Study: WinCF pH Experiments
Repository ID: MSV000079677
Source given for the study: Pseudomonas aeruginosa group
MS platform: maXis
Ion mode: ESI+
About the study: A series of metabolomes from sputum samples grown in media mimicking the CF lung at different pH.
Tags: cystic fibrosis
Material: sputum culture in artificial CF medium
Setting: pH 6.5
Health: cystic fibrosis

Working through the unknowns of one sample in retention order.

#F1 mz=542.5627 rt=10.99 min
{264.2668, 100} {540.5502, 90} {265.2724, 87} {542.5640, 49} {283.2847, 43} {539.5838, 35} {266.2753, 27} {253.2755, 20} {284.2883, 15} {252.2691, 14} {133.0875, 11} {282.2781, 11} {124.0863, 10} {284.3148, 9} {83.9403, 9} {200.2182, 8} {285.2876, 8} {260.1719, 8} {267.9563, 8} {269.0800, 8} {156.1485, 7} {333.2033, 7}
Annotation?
Low-mass fragments fit 156.1485 C8H18N3+, 124.0863 C6H10N3+.

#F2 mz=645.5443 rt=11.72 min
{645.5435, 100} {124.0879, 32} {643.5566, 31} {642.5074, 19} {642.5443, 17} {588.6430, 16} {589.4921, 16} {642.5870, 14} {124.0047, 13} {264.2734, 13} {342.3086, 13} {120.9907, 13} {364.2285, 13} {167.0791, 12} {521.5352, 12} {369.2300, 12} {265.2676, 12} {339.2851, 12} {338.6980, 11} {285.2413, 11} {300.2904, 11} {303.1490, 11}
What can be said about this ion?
Composition C39H74NaO5+; not identified further. This ion alone may not settle the call. Some main peaks are unassigned, so the spectrum may be mixed.

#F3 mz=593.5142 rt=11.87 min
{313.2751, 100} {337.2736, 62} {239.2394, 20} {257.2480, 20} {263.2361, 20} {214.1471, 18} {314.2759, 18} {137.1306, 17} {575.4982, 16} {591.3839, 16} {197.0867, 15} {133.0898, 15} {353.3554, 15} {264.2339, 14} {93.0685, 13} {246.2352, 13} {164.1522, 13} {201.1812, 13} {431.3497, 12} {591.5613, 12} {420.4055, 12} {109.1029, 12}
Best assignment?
Best ion formula, uncertain: C37H69O5+.

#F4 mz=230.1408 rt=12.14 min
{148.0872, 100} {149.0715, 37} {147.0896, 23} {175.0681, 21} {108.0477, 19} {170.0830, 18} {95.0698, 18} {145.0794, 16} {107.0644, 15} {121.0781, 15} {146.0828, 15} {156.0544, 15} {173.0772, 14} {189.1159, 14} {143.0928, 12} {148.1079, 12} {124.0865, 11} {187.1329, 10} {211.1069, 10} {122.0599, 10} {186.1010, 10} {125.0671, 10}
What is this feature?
Best ion formula, uncertain: C12H16N5+. This spectrum alone may not be enough to confirm it. Some main peaks are unassigned, so the spectrum may be mixed.

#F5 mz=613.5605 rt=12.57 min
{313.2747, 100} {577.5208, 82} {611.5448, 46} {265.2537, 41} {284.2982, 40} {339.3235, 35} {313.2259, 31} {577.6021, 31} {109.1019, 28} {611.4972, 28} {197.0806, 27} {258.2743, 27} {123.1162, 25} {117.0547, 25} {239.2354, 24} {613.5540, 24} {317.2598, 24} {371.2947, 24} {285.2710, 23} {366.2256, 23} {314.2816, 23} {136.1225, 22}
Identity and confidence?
Low-mass fragments fit 123.1162 C9H15+, 117.0547 C5H9O3+, 109.1019 C8H13+.
